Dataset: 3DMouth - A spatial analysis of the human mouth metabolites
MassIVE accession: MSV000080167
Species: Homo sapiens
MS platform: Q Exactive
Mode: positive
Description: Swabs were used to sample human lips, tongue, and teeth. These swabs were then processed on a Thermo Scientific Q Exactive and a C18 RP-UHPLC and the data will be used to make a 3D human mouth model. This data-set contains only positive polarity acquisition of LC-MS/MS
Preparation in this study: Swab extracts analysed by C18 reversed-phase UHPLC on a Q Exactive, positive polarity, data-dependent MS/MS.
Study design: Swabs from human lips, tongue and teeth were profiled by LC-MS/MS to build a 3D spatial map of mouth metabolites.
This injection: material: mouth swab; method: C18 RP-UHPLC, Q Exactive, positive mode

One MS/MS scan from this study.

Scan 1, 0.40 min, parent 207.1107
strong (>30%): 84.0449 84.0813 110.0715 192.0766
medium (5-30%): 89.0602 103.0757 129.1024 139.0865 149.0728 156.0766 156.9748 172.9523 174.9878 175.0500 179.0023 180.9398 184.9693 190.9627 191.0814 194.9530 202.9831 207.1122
Small ions: 89.0602 C4H9O2+, 84.0813 C5H10N+, 84.0449 C4H6NO+.
